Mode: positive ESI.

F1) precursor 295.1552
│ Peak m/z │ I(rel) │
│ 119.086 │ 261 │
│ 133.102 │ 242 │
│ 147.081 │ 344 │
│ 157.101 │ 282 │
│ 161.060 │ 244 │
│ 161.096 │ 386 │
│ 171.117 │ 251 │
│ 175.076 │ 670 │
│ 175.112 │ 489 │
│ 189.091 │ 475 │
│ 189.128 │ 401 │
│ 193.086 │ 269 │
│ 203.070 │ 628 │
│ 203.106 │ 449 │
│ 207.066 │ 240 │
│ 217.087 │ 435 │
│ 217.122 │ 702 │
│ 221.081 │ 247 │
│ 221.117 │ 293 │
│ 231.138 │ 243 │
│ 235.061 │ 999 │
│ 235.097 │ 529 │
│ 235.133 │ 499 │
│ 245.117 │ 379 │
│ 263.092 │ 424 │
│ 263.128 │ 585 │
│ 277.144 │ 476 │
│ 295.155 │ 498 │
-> Likely formula C16H22O5 ([M+H]+, ion C16H23O5+). Confidence 0.85. Elutes at 4.3 min.
Peaks:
- 119.086 C9H11+
- 133.102 C10H13+
- 147.081 C10H11O+
- 157.101 C12H13+
- 161.060 C10H9O2+
- 161.096 C11H13O+
- 171.117 C13H15+
- 175.076 C11H11O2+
- 175.112 C12H15O+
- 189.091 C12H13O2+
- 189.128 C13H17O+
- 193.086 C11H13O3+
- 203.106 C13H15O2+
- 207.066 C11H11O4+
- 217.087 C13H13O3+
- 217.122 C14H17O2+
- 221.081 C12H13O4+
- 221.117 C13H17O3+
- 231.138 C15H19O2+
- 235.097 C13H15O4+
- 235.133 C14H19O3+
- 245.117 C15H17O3+
- 263.128 C15H19O4+
- 277.144 C16H21O4+
- 295.155 C16H23O5+ precursor

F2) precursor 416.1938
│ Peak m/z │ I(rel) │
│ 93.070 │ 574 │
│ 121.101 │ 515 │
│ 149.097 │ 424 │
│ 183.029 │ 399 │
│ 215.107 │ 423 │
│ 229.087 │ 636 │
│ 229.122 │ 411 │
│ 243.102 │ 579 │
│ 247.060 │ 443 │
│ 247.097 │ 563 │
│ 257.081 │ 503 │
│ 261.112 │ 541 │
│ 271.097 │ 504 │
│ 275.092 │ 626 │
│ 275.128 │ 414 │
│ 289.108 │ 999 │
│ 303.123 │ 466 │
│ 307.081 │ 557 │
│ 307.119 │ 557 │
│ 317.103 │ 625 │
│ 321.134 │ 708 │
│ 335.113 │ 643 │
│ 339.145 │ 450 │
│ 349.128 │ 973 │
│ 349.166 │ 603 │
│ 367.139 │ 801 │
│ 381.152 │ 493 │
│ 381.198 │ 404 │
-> Likely formula C19H26O9 ([M+NH4]+, ion C19H30NO9+). Confidence 0.89. Elutes at 4.3 min.
Peaks:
- 93.070 C7H9+
- 121.101 C9H13+
- 149.097 C10H13O+
- 183.029 C8H7O5+
- 215.107 C14H15O2+
- 271.097 C16H15O4+
- 275.128 C16H19O4+
- 289.108 C16H17O5+
- 303.123 C17H19O5+
- 307.119 C16H19O6+
- 317.103 C17H17O6+
- 321.134 C17H21O6+
- 335.113 C17H19O7+
- 339.145 C17H23O7+
- 349.128 C18H21O7+
- 367.139 C18H23O8+

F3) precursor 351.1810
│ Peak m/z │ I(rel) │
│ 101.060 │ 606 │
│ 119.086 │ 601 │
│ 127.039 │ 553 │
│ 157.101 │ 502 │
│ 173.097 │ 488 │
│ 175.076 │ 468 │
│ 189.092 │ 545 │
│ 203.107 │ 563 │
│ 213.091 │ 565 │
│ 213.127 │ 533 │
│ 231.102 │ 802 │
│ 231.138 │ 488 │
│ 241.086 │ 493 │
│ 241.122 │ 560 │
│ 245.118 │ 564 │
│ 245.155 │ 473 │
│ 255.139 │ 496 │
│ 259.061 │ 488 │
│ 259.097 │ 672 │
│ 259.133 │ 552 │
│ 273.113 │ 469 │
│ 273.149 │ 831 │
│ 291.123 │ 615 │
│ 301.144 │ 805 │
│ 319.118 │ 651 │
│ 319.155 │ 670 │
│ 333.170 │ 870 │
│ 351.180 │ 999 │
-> Likely formula C19H26O6 ([M+H]+, ion C19H27O6+). Confidence 0.81. Elutes at 4.3 min.
Peaks:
- 101.060 C5H9O2+
- 119.086 C9H11+
- 127.039 C6H7O3+
- 157.101 C12H13+
- 173.097 C12H13O+
- 175.076 C11H11O2+
- 189.092 C12H13O2+
- 203.107 C13H15O2+
- 231.102 C14H15O3+
- 231.138 C15H19O2+
- 241.122 C16H17O2+
- 245.118 C15H17O3+
- 245.155 C16H21O2+
- 255.139 C17H19O2+
- 259.133 C16H19O3+
- 273.113 C16H17O4+
- 273.149 C17H21O3+
- 291.123 C16H19O5+
- 301.144 C18H21O4+
- 319.155 C18H23O5+
- 333.170 C19H25O5+
- 351.180 C19H27O6+ precursor

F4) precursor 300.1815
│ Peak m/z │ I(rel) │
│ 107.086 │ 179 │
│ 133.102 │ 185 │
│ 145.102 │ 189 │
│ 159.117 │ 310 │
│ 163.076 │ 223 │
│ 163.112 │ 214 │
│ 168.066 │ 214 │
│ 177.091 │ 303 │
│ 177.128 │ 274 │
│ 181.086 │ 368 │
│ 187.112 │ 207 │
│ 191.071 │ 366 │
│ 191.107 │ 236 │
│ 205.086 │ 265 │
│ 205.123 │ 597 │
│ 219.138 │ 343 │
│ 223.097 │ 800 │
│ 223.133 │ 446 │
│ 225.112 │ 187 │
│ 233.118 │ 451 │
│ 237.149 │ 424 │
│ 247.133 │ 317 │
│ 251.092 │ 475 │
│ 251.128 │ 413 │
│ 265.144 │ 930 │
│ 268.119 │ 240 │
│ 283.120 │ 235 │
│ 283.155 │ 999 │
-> Best ion formula, uncertain: C15H26NO5+. This ion alone may not settle the call. Confidence 0.82. Elutes at 4.3 min.
Peaks:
- 107.086 C8H11+
- 133.102 C10H13+
- 145.102 C11H13+
- 159.117 C12H15+
- 163.076 C10H11O2+
- 163.112 C11H15O+
- 168.066 C8H10NO3+
- 177.128 C12H17O+
- 181.086 C10H13O3+
- 187.112 C13H15O+
- 191.107 C12H15O2+
- 205.086 C12H13O3+
- 205.123 C13H17O2+
- 219.138 C14H19O2+
- 223.097 C12H15O4+
- 223.133 C13H19O3+
- 233.118 C14H17O3+
- 237.149 C14H21O3+
- 247.133 C15H19O3+
- 251.128 C14H19O4+
- 265.144 C15H21O4+
- 283.155 C15H23O5+

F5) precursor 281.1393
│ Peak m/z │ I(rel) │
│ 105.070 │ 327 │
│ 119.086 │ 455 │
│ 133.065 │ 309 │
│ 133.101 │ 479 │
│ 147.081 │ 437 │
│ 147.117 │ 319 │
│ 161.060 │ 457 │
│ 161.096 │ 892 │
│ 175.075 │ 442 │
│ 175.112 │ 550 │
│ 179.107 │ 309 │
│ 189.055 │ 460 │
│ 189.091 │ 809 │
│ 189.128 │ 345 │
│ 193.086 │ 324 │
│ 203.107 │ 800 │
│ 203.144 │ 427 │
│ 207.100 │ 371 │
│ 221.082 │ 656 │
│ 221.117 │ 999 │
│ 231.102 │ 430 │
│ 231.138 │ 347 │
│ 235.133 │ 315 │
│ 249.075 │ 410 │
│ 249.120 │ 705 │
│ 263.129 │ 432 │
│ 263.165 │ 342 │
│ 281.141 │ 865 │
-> Likely formula C15H20O5 ([M+H]+, ion C15H21O5+). Confidence 0.84. Elutes at 4.3 min.
Peaks:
- 105.070 C8H9+
- 119.086 C9H11+
- 133.065 C9H9O+
- 133.101 C10H13+
- 147.081 C10H11O+
- 147.117 C11H15+
- 161.060 C10H9O2+
- 161.096 C11H13O+
- 175.075 C11H11O2+
- 175.112 C12H15O+
- 179.107 C11H15O2+
- 189.091 C12H13O2+
- 189.128 C13H17O+
- 193.086 C11H13O3+
- 203.107 C13H15O2+
- 203.144 C14H19O+
- 221.082 C12H13O4+
- 231.102 C14H15O3+
- 235.133 C14H19O3+
- 263.129 C15H19O4+
- 281.141 C15H21O5+ precursor

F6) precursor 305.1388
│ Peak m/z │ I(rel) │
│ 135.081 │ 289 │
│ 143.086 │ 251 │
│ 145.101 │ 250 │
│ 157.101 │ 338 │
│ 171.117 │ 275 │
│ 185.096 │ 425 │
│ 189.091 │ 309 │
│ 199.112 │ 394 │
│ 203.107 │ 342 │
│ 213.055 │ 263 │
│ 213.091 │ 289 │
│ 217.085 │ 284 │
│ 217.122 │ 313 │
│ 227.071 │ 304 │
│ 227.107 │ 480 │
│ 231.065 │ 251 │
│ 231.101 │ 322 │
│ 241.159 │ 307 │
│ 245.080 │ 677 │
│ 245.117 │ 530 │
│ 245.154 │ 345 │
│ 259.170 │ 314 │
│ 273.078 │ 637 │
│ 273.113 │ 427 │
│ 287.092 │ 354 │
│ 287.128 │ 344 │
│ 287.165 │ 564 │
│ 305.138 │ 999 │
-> Ion formula C17H21O5+; adduct and structure open. Confidence 0.94. Elutes at 4.3 min.
Peaks:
- 135.081 C9H11O+
- 143.086 C11H11+
- 145.101 C11H13+
- 157.101 C12H13+
- 171.117 C13H15+
- 185.096 C13H13O+
- 189.091 C12H13O2+
- 199.112 C14H15O+
- 203.107 C13H15O2+
- 213.091 C14H13O2+
- 217.122 C14H17O2+
- 227.071 C14H11O3+
- 227.107 C15H15O2+
- 231.101 C14H15O3+
- 273.113 C16H17O4+
- 287.128 C17H19O4+
- 305.138 C17H21O5+ precursor

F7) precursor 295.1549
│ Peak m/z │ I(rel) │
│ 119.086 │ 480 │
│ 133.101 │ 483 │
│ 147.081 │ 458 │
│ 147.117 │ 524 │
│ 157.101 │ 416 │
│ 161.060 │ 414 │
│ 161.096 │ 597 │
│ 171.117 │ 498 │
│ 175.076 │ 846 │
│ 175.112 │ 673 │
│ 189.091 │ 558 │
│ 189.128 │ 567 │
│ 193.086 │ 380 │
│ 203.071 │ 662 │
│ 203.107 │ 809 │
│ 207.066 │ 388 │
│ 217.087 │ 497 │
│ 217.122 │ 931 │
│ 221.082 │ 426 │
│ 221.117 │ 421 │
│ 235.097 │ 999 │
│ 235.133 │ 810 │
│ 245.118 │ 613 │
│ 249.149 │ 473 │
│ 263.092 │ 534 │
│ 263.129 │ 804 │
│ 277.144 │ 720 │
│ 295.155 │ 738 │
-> Likely formula C16H22O5 ([M+H]+, ion C16H23O5+). Confidence 0.86. Elutes at 4.4 min.
Peaks:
- 119.086 C9H11+
- 133.101 C10H13+
- 147.081 C10H11O+
- 147.117 C11H15+
- 157.101 C12H13+
- 161.060 C10H9O2+
- 161.096 C11H13O+
- 171.117 C13H15+
- 175.076 C11H11O2+
- 175.112 C12H15O+
- 189.091 C12H13O2+
- 189.128 C13H17O+
- 193.086 C11H13O3+
- 203.107 C13H15O2+
- 207.066 C11H11O4+
- 217.087 C13H13O3+
- 217.122 C14H17O2+
- 221.082 C12H13O4+
- 235.097 C13H15O4+
- 235.133 C14H19O3+
- 245.118 C15H17O3+
- 249.149 C15H21O3+
- 263.129 C15H19O4+
- 277.144 C16H21O4+
- 295.155 C16H23O5+ precursor

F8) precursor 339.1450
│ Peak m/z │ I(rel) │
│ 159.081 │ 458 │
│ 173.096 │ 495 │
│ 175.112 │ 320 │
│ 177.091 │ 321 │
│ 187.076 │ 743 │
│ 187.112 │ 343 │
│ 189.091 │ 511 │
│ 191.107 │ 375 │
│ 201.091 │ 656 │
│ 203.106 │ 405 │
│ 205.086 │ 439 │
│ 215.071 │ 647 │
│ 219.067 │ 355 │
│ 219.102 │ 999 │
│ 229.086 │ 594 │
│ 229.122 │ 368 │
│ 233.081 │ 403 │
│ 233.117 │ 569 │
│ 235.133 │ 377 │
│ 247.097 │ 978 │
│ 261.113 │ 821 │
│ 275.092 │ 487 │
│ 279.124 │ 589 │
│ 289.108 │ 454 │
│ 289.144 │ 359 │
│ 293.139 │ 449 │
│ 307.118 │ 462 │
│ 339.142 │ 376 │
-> Likely formula C17H22O7 ([M+H]+, ion C17H23O7+). Confidence 0.88. Elutes at 4.4 min.
Peaks:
- 159.081 C11H11O+
- 173.096 C12H13O+
- 175.112 C12H15O+
- 177.091 C11H13O2+
- 187.076 C12H11O2+
- 187.112 C13H15O+
- 189.091 C12H13O2+
- 191.107 C12H15O2+
- 201.091 C13H13O2+
- 203.106 C13H15O2+
- 205.086 C12H13O3+
- 219.067 C12H11O4+
- 219.102 C13H15O3+
- 229.086 C14H13O3+
- 229.122 C15H17O2+
- 233.081 C13H13O4+
- 233.117 C14H17O3+
- 235.133 C14H19O3+
- 247.097 C14H15O4+
- 261.113 C15H17O4+
- 275.092 C15H15O5+
- 279.124 C15H19O5+
- 289.108 C16H17O5+
- 293.139 C16H21O5+
- 307.118 C16H19O6+
- 339.142 C17H23O7+ precursor

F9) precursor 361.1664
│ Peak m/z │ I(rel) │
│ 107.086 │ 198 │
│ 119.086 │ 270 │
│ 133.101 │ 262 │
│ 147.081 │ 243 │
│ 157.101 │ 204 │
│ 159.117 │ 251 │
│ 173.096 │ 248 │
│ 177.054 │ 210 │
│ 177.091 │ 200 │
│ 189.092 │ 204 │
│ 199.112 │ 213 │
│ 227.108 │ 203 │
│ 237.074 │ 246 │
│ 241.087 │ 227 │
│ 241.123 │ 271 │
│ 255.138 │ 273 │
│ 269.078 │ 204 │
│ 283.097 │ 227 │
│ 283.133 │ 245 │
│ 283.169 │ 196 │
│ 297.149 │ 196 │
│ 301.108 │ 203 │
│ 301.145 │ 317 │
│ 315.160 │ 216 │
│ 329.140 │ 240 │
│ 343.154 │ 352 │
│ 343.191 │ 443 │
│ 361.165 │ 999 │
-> Likely formula C20H24O6 ([M+H]+, ion C20H25O6+). Confidence 0.73. Elutes at 4.4 min.
Peaks:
- 107.086 C8H11+
- 119.086 C9H11+
- 133.101 C10H13+
- 147.081 C10H11O+
- 157.101 C12H13+
- 159.117 C12H15+
- 173.096 C12H13O+
- 177.054 C10H9O3+
- 177.091 C11H13O2+
- 189.092 C12H13O2+
- 199.112 C14H15O+
- 227.108 C15H15O2+
- 241.087 C15H13O3+
- 241.123 C16H17O2+
- 255.138 C17H19O2+
- 283.097 C17H15O4+
- 283.133 C18H19O3+
- 283.169 C19H23O2+
- 297.149 C19H21O3+
- 301.108 C17H17O5+
- 301.145 C18H21O4+
- 315.160 C19H23O4+
- 329.140 C19H21O5+
- 343.154 C20H23O5+
- 361.165 C20H25O6+ precursor

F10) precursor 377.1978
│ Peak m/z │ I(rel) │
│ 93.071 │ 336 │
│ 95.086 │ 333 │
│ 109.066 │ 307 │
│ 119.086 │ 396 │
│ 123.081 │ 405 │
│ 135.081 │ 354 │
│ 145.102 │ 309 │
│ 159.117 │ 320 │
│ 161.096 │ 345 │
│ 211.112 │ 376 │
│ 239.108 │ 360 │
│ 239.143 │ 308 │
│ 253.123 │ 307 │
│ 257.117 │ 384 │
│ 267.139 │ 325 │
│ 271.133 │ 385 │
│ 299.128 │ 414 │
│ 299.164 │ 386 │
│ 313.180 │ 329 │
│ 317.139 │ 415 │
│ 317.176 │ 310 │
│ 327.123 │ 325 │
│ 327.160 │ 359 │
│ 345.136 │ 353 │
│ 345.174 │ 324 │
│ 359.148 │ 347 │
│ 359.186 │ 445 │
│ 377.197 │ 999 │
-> Best ion formula, uncertain: C21H29O6+. A better scan would help confirm this. Confidence 0.83. Elutes at 4.4 min.
Peaks:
- 93.071 C7H9+
- 95.086 C7H11+
- 109.066 C7H9O+
- 119.086 C9H11+
- 123.081 C8H11O+
- 135.081 C9H11O+
- 145.102 C11H13+
- 159.117 C12H15+
- 211.112 C15H15O+
- 239.143 C17H19O+
- 257.117 C16H17O3+
- 267.139 C18H19O2+
- 271.133 C17H19O3+
- 299.128 C18H19O4+
- 299.164 C19H23O3+
- 313.180 C20H25O3+
- 317.139 C18H21O5+
- 317.176 C19H25O4+
- 327.160 C20H23O4+
- 359.186 C21H27O5+
- 377.197 C21H29O6+ precursor

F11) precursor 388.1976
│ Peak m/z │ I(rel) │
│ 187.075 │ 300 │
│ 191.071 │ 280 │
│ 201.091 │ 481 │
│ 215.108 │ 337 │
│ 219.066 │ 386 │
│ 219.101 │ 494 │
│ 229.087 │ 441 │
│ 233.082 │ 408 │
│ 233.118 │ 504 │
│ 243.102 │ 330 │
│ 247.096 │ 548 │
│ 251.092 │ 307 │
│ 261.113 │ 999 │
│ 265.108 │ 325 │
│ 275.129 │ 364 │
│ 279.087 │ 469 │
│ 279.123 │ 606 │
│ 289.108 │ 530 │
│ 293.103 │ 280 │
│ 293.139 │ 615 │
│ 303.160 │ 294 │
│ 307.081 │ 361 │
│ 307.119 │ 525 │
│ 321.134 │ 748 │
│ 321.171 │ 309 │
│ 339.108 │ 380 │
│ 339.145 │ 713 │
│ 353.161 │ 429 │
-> Likely formula C18H26O8 ([M+NH4]+, ion C18H30NO8+). Confidence 0.77. Elutes at 4.4 min.
Peaks:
- 191.071 C11H11O3+
- 201.091 C13H13O2+
- 243.102 C15H15O3+
- 261.113 C15H17O4+
- 275.129 C16H19O4+
- 279.123 C15H19O5+
- 289.108 C16H17O5+
- 293.103 C15H17O6+
- 293.139 C16H21O5+
- 307.119 C16H19O6+
- 321.134 C17H21O6+
- 339.145 C17H23O7+
- 353.161 C18H25O7+

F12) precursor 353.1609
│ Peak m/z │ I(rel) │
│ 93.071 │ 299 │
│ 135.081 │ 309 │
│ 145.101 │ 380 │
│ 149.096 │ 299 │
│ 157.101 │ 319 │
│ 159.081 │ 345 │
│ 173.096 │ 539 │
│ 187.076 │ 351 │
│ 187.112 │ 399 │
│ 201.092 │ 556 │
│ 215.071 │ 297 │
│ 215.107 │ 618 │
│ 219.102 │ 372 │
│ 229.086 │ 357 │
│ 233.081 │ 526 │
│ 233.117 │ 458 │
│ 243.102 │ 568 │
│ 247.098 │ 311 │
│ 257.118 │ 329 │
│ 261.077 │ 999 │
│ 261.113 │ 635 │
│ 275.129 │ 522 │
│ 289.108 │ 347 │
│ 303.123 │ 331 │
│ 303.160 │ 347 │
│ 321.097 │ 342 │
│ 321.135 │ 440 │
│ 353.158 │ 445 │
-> Likely formula C18H24O7 ([M+H]+, ion C18H25O7+). Confidence 0.84. Elutes at 4.4 min.
Peaks:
- 93.071 C7H9+
- 135.081 C9H11O+
- 145.101 C11H13+
- 149.096 C10H13O+
- 157.101 C12H13+
- 159.081 C11H11O+
- 173.096 C12H13O+
- 187.076 C12H11O2+
- 187.112 C13H15O+
- 201.092 C13H13O2+
- 215.107 C14H15O2+
- 219.102 C13H15O3+
- 233.081 C13H13O4+
- 233.117 C14H17O3+
- 243.102 C15H15O3+
- 247.098 C14H15O4+
- 257.118 C16H17O3+
- 261.113 C15H17O4+
- 275.129 C16H19O4+
- 289.108 C16H17O5+
- 303.123 C17H19O5+
- 321.135 C17H21O6+
- 353.158 C18H25O7+ precursor

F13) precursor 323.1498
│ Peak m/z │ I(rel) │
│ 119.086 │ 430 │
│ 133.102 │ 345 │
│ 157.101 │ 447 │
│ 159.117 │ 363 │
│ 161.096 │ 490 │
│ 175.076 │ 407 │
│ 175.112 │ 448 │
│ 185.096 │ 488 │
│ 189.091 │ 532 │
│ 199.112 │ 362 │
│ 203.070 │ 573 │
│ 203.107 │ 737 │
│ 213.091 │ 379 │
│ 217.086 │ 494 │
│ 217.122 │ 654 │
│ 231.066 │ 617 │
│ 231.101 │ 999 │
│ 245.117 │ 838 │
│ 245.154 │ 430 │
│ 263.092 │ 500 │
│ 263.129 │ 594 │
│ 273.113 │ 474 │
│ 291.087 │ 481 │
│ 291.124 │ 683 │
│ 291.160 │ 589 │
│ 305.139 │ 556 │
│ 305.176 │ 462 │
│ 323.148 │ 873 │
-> Likely formula C17H22O6 ([M+H]+, ion C17H23O6+). Confidence 0.86. Elutes at 4.4 min.
Peaks:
- 119.086 C9H11+
- 133.102 C10H13+
- 157.101 C12H13+
- 159.117 C12H15+
- 161.096 C11H13O+
- 175.076 C11H11O2+
- 175.112 C12H15O+
- 185.096 C13H13O+
- 189.091 C12H13O2+
- 199.112 C14H15O+
- 203.070 C12H11O3+
- 203.107 C13H15O2+
- 213.091 C14H13O2+
- 217.086 C13H13O3+
- 217.122 C14H17O2+
- 231.101 C14H15O3+
- 245.117 C15H17O3+
- 245.154 C16H21O2+
- 263.092 C14H15O5+
- 263.129 C15H19O4+
- 273.113 C16H17O4+
- 291.124 C16H19O5+
- 305.139 C17H21O5+
- 323.148 C17H23O6+ precursor

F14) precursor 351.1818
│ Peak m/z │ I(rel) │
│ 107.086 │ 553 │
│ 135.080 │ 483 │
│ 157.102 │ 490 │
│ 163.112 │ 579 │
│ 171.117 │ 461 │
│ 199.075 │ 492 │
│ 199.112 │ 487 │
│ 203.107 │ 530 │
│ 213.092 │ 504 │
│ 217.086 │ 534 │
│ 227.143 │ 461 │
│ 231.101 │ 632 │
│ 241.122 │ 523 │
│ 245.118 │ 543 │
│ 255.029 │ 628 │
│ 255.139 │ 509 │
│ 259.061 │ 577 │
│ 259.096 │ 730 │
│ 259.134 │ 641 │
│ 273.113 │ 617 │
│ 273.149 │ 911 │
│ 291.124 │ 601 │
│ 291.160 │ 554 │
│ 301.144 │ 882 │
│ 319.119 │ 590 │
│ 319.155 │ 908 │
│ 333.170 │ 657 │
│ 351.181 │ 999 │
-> Likely formula C19H26O6 ([M+H]+, ion C19H27O6+). Confidence 0.85. Elutes at 4.4 min.
Peaks:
- 107.086 C8H11+
- 135.080 C9H11O+
- 157.102 C12H13+
- 163.112 C11H15O+
- 171.117 C13H15+
- 199.112 C14H15O+
- 203.107 C13H15O2+
- 217.086 C13H13O3+
- 227.143 C16H19O+
- 231.101 C14H15O3+
- 241.122 C16H17O2+
- 245.118 C15H17O3+
- 255.139 C17H19O2+
- 259.134 C16H19O3+
- 273.113 C16H17O4+
- 273.149 C17H21O3+
- 291.124 C16H19O5+
- 291.160 C17H23O4+
- 301.144 C18H21O4+
- 319.155 C18H23O5+
- 333.170 C19H25O5+
- 351.181 C19H27O6+ precursor

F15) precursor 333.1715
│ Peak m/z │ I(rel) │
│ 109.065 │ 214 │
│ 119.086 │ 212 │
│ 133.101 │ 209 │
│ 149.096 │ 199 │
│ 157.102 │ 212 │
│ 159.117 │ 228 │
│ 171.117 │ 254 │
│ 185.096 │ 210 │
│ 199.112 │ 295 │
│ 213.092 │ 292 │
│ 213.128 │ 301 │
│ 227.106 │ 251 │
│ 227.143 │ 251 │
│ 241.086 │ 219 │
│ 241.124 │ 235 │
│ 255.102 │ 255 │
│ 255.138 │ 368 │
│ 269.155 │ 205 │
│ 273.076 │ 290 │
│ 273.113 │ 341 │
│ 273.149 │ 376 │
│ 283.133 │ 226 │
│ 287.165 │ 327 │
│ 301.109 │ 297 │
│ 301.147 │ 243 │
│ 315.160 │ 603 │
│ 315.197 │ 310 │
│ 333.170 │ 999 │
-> Best ion formula, uncertain: C19H25O5+. A better scan would help confirm this. Confidence 0.89. Elutes at 4.4 min.
Peaks:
- 109.065 C7H9O+
- 119.086 C9H11+
- 133.101 C10H13+
- 149.096 C10H13O+
- 157.102 C12H13+
- 159.117 C12H15+
- 171.117 C13H15+
- 185.096 C13H13O+
- 199.112 C14H15O+
- 213.092 C14H13O2+
- 213.128 C15H17O+
- 241.124 C16H17O2+
- 255.102 C16H15O3+
- 255.138 C17H19O2+
- 269.155 C18H21O2+
- 273.113 C16H17O4+
- 273.149 C17H21O3+
- 283.133 C18H19O3+
- 287.165 C18H23O3+
- 315.160 C19H23O4+
- 333.170 C19H25O5+ precursor

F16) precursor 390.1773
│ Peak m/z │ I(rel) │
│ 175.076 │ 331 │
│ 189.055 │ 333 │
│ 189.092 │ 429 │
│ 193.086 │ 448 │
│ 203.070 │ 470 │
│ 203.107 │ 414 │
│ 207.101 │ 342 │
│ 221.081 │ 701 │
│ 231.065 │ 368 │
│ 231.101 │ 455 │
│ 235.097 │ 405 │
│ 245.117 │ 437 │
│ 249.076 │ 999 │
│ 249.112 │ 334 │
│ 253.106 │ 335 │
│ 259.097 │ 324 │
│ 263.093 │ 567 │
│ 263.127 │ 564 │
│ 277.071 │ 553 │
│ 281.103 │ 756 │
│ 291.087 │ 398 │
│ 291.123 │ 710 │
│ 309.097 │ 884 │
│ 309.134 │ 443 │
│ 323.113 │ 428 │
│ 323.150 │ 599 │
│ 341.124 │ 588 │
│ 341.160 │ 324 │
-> Likely formula C17H24O9 ([M+NH4]+, ion C17H28NO9+). Confidence 0.97. Elutes at 4.5 min.
Peaks:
- 175.076 C11H11O2+
- 189.055 C11H9O3+
- 189.092 C12H13O2+
- 193.086 C11H13O3+
- 203.070 C12H11O3+
- 203.107 C13H15O2+
- 245.117 C15H17O3+
- 249.112 C14H17O4+
- 259.097 C15H15O4+
- 263.093 C14H15O5+
- 277.071 C14H13O6+
- 281.103 C14H17O6+
- 291.087 C15H15O6+
- 291.123 C16H19O5+
- 309.097 C15H17O7+
- 309.134 C16H21O6+
- 323.113 C16H19O7+
- 341.124 C16H21O8+

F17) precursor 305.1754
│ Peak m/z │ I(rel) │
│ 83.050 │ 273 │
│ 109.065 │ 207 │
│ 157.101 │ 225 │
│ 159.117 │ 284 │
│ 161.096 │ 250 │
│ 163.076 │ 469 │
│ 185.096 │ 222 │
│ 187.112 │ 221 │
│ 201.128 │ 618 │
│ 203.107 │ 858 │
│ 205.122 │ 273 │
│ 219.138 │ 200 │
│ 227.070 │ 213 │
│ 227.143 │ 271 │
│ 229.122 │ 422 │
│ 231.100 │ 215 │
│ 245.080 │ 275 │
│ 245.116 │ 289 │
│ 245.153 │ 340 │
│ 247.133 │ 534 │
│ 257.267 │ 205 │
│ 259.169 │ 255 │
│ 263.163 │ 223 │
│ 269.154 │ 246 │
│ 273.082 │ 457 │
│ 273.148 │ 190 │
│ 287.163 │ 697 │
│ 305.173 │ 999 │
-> Fragments with one fitting formula: 159.117 C12H15+, 157.101 C12H13+, 109.065 C7H9O+, 83.050 C5H7O+. No formula scored well. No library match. Elutes at 4.5 min.

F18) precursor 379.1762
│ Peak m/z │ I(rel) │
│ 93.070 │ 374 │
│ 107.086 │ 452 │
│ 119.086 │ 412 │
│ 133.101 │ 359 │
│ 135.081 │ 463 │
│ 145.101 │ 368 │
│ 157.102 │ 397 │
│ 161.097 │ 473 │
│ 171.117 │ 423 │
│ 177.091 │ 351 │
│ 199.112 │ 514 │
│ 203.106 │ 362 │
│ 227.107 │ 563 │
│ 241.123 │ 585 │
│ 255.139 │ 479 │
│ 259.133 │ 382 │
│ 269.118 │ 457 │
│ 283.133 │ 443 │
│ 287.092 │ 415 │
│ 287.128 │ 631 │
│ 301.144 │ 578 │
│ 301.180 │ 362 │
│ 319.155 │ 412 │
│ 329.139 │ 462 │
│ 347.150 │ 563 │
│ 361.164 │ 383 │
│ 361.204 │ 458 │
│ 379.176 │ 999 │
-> Likely formula C20H26O7 ([M+H]+, ion C20H27O7+). Confidence 0.80. Elutes at 4.5 min.
Peaks:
- 93.070 C7H9+
- 107.086 C8H11+
- 119.086 C9H11+
- 133.101 C10H13+
- 135.081 C9H11O+
- 145.101 C11H13+
- 157.102 C12H13+
- 161.097 C11H13O+
- 171.117 C13H15+
- 177.091 C11H13O2+
- 199.112 C14H15O+
- 227.107 C15H15O2+
- 241.123 C16H17O2+
- 255.139 C17H19O2+
- 259.133 C16H19O3+
- 269.118 C17H17O3+
- 283.133 C18H19O3+
- 287.128 C17H19O4+
- 301.144 C18H21O4+
- 301.180 C19H25O3+
- 319.155 C18H23O5+
- 329.139 C19H21O5+
- 347.150 C19H23O6+
- 379.176 C20H27O7+ precursor

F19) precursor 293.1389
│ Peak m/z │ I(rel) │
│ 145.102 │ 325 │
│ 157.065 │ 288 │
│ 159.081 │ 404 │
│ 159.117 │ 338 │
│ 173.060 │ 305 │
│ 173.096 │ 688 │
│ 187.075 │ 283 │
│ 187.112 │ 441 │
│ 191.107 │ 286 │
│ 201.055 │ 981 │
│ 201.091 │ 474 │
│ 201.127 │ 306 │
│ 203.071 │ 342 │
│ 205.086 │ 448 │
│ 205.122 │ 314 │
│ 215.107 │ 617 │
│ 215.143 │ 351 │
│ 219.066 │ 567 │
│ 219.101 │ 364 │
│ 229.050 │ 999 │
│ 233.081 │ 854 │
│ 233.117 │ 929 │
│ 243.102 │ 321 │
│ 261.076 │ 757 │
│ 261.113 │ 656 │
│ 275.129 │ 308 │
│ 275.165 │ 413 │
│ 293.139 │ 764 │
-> Best ion formula, uncertain: C16H21O5+. Confidence 0.82. Elutes at 4.5 min.
Peaks:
- 145.102 C11H13+
- 157.065 C11H9O+
- 159.081 C11H11O+
- 159.117 C12H15+
- 173.060 C11H9O2+
- 173.096 C12H13O+
- 187.075 C12H11O2+
- 187.112 C13H15O+
- 191.107 C12H15O2+
- 201.091 C13H13O2+
- 201.127 C14H17O+
- 203.071 C12H11O3+
- 205.086 C12H13O3+
- 205.122 C13H17O2+
- 215.107 C14H15O2+
- 219.066 C12H11O4+
- 233.081 C13H13O4+
- 233.117 C14H17O3+
- 243.102 C15H15O3+
- 261.113 C15H17O4+
- 275.129 C16H19O4+
- 293.139 C16H21O5+ precursor

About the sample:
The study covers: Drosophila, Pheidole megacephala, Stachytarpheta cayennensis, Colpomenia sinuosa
Mass spectrometer: Q Exactive
Method: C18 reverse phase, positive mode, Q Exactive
Extract: methanol (100%)
Latitude and longitude as deposited: 21.64 N, 158.06 W
Material: seawater dissolved organic matter
Project: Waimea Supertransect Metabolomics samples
